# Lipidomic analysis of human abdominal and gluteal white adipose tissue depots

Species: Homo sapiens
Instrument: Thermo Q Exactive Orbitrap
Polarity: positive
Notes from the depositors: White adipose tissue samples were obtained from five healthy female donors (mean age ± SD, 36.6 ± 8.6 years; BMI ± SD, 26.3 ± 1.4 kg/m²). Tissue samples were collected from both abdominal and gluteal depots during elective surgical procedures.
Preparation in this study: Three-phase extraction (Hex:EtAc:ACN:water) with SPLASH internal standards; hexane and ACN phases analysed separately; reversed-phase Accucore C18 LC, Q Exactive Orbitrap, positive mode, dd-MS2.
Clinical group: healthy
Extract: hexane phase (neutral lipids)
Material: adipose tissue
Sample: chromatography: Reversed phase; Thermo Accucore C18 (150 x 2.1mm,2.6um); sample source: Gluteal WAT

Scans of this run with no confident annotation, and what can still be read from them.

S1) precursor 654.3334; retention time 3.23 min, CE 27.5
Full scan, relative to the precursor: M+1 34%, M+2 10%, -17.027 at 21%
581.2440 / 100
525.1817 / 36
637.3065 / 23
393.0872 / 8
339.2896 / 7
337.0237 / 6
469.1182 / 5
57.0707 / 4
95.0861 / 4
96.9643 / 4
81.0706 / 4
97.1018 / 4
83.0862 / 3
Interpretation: Tentative composition C33H54NO8P2+.
Candidates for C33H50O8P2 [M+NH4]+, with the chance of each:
- CC(C)(C)c1ccc(OP2(=O)OCC3(CO2)COP(=O)(Oc2ccc(C(C)(C)C)cc2C(C)(C)C)OC3)c(C(C)(C)C)c1 0.28
- other 0.72
Assigned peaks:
- 57.0707 C4H9+
- 95.0861 C7H11+
- 393.0872 C15H23O8P2+
- 469.1182 C21H27O8P2+
- 525.1817 C25H35O8P2+
- 581.2440 C29H43O8P2+
- 637.3065 C33H51O8P2+

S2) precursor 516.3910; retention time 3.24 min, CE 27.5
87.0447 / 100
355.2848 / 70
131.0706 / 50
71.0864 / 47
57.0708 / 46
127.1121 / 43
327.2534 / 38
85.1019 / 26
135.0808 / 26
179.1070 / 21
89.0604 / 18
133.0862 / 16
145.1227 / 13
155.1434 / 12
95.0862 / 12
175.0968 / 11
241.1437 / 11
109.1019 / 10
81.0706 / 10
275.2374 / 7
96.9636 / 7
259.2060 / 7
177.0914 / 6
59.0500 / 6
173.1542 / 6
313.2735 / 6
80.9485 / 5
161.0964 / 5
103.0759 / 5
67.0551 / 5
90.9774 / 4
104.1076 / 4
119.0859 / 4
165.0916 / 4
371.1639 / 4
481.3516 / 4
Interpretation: Tentative composition C28H54NO7+. This spectrum alone may not be enough to confirm it. The spectrum may be mixed.
Candidates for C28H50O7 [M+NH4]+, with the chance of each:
- CCOCCOCCOCCOCCOCCOCCOc1ccc(C(C)(C)CC(C)(C)C)cc1 (in silico) 0.12
- other 0.88
Assigned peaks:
- 57.0708 C4H9+
- 59.0500 C3H7O+
- 67.0551 C5H7+
- 71.0864 C5H11+
- 81.0706 C6H9+
- 85.1019 C6H13+
- 87.0447 C4H7O2+
- 95.0862 C7H11+
- 103.0759 C5H11O2+
- 109.1019 C8H13+
- 119.0859 C9H11+
- 127.1121 C8H15O+
- 131.0706 C6H11O3+
- 135.0808 C9H11O+
- 145.1227 C8H17O2+
- 155.1434 C10H19O+
- 161.0964 C11H13O+
- 173.1542 C10H21O2+
- 175.0968 C8H15O4+
- 177.0914 C11H13O2+
- 179.1070 C11H15O2+
- 241.1437 C13H21O4+
- 259.2060 C18H27O+
- 275.2374 C19H31O+
- 327.2534 C19H35O4+
- 355.2848 C21H39O4+

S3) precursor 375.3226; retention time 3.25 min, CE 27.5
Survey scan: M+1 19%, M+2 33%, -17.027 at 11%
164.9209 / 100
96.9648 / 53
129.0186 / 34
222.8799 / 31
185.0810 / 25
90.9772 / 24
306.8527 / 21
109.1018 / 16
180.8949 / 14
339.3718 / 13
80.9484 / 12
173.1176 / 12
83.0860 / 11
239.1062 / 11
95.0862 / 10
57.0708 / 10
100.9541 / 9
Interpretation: Low-mass fragments fit 109.1018 C8H13+, 95.0862 C7H11+, 83.0860 C6H11+, 57.0708 C4H9+.

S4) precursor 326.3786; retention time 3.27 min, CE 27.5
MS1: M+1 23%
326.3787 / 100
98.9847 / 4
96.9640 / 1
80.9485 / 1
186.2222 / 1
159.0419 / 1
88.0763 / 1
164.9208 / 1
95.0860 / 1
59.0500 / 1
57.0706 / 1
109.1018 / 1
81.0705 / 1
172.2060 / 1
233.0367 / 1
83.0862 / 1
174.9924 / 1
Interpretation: Tentative composition C22H48N+.

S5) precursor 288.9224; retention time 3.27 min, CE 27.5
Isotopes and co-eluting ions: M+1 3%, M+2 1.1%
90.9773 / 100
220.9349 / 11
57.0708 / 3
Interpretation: Likely inorganic or metal-containing ion.

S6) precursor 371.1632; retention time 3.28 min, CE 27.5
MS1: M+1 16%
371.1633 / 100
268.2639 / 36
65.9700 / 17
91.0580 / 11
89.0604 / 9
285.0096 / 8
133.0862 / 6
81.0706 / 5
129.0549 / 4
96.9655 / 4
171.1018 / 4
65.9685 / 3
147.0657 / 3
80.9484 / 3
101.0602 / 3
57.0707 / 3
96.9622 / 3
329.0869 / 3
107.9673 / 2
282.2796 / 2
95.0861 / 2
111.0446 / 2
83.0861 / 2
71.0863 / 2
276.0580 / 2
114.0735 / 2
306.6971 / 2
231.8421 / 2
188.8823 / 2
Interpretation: Low-mass fragments fit 133.0862 C6H13O3+, 111.0446 C6H7O2+, 101.0602 C5H9O2+, 95.0861 C7H11+, 89.0604 C4H9O2+, 83.0861 C6H11+, 81.0706 C6H9+, 71.0863 C5H11+, 57.0707 C4H9+.

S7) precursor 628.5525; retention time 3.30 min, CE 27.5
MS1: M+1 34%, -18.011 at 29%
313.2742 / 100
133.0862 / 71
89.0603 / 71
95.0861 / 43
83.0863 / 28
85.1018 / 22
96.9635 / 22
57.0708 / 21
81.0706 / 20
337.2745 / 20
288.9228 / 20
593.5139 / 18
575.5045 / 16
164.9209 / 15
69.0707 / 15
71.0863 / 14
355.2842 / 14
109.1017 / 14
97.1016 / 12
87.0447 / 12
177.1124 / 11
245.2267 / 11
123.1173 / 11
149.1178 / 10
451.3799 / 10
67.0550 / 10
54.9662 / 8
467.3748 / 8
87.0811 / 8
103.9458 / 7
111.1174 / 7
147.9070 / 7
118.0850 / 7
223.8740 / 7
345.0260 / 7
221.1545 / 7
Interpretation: Tentative composition C37H74NO6+.
Assigned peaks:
- 57.0708 C4H9+
- 67.0550 C5H7+
- 69.0707 C5H9+
- 71.0863 C5H11+
- 81.0706 C6H9+
- 83.0863 C6H11+
- 85.1018 C6H13+
- 87.0447 C4H7O2+
- 87.0811 C5H11O+
- 95.0861 C7H11+
- 97.1016 C7H13+
- 109.1017 C8H13+
- 111.1174 C8H15+
- 221.1545 C14H21O2+
- 245.2267 C18H29+
- 313.2742 C19H37O3+
- 337.2745 C21H37O3+
- 575.5045 C37H67O4+

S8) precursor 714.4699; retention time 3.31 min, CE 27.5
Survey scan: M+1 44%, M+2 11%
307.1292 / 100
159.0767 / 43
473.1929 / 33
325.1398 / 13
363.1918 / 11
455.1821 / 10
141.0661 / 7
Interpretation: Likely Antioxidant 697, CC(C)(C)c1cc(CCC(=O)OCCNC(=O)C(=O)NCCOC(=O)CCc2cc(C(C)(C)C)c(O)c(C(C)(C)C)c2)cc(C(C)(C)C)c1O (C40H60N2O8, [M+NH4]+). Class: Carboxylic acids and derivatives.
Candidates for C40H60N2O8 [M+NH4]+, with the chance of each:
- Antioxidant 697, CC(C)(C)c1cc(CCC(=O)OCCNC(=O)C(=O)NCCOC(=O)CCc2cc(C(C)(C)C)c(O)c(C(C)(C)C)c2)cc(C(C)(C)C)c1O 0.84
- other 0.16
Assigned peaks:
- 141.0661 C6H9N2O2+
- 159.0767 C6H11N2O3+
- 307.1292 C15H19N2O5+
- 325.1398 C15H21N2O6+
- 363.1918 C19H27N2O5+
- 473.1929 C24H29N2O8+

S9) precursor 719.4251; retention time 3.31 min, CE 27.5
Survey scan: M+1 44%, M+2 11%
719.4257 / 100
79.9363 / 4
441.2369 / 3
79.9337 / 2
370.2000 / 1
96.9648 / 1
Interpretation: Tentative composition C40H60N2NaO8+. This ion alone may not settle the call.

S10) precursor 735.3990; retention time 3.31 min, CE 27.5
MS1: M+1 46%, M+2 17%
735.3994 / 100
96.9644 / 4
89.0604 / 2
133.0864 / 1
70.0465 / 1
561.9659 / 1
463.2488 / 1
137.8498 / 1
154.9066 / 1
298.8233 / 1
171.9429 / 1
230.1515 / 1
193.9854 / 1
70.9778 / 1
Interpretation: Tentative composition C40H60KN2O8+. This ion alone may not settle the call.

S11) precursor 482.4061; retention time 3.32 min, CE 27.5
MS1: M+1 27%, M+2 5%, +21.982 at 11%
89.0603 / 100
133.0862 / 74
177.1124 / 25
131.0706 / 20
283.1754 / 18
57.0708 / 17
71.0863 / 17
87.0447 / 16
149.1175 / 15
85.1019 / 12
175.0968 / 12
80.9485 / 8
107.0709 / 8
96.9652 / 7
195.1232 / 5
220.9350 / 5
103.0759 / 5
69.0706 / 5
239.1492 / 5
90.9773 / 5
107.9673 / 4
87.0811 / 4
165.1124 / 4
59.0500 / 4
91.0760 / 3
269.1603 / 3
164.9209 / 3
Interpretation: Ion C25H56NO7+, likely [M+NH4]+ of C25H52O7; structure open. Class: Organooxygen compounds.
Candidates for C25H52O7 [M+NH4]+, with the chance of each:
- CCCCCCCCCCCCCOCCOCCOCCOCCOCCOCCO 0.14
- CCCCCCCCCCCC(C)OCCOCCOCCOCCOCCOCCO (in silico) 0.08
- other 0.78
Assigned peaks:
- 57.0708 C4H9+
- 69.0706 C5H9+
- 71.0863 C5H11+
- 85.1019 C6H13+
- 87.0447 C4H7O2+
- 87.0811 C5H11O+
- 103.0759 C5H11O2+
- 107.0709 C4H11O3+
- 131.0706 C6H11O3+
- 165.1124 C7H17O4+
- 175.0968 C8H15O4+
- 195.1232 C8H19O5+
- 239.1492 C10H23O6+

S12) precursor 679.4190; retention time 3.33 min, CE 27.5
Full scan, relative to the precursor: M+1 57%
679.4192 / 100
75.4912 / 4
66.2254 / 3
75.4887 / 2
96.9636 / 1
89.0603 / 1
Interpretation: Composition C39H60NaO8+; not identified further. This ion alone may not settle the call.

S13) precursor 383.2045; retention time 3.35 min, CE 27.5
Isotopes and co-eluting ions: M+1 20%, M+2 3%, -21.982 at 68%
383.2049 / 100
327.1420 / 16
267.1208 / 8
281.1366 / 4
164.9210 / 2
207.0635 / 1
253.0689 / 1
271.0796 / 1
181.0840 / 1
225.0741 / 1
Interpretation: Likely Tributyl citrate, CCCCOC(=O)CC(O)(CC(=O)OCCCC)C(=O)OCCCC (C18H32O7, [M+Na]+). Class: Carboxylic acids and derivatives.
Candidates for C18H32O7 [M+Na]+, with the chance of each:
- Tributyl citrate, CCCCOC(=O)CC(O)(CC(=O)OCCCC)C(=O)OCCCC 0.88
- tris(2-methylpropyl) 2-hydroxypropane-1,2,3-tricarboxylate, CC(C)COC(=O)CC(O)(CC(=O)OCC(C)C)C(=O)OCC(C)C 0.06
- other 0.06
Assigned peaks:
- 207.0635 C9H12NaO4+
- 253.0689 C10H14NaO6+
- 267.1208 C12H20NaO5+
- 271.0796 C10H16NaO7+
- 281.1366 C13H22NaO5+
- 327.1420 C14H24NaO7+
- 383.2049 C18H32NaO7+ (precursor)

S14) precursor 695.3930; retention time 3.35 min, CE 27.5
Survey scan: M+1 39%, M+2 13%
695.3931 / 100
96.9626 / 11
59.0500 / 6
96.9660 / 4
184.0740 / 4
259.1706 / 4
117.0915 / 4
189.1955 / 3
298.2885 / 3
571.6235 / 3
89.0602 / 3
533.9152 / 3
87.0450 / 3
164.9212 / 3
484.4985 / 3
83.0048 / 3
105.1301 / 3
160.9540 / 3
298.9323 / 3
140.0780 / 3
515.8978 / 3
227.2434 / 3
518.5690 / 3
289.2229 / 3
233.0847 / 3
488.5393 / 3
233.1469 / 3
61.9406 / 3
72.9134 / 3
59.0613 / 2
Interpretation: Low-mass fragments fit 117.0915 C6H13O2+, 89.0602 C4H9O2+, 87.0450 C4H7O2+, 59.0613 C2H7N2+, 59.0500 C3H7O+.

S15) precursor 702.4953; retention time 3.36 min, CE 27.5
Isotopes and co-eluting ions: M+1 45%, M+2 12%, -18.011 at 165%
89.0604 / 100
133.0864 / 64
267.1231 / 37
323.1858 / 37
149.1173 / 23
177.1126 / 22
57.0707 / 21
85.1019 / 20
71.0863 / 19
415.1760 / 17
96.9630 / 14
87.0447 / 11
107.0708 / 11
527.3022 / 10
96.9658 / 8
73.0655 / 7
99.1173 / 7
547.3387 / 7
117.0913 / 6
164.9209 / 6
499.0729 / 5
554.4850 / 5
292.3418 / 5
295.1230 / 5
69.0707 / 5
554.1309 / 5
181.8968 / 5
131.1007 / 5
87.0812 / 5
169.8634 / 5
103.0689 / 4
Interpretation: Low-mass fragments fit 133.0864 C6H13O3+, 117.0913 C6H13O2+, 107.0708 C4H11O3+, 99.1173 C7H15+, 89.0604 C4H9O2+, 87.0447 C4H7O2+, 85.1019 C6H13+, 73.0655 C4H9O+, 71.0863 C5H11+, 69.0707 C5H9+, 57.0707 C4H9+.
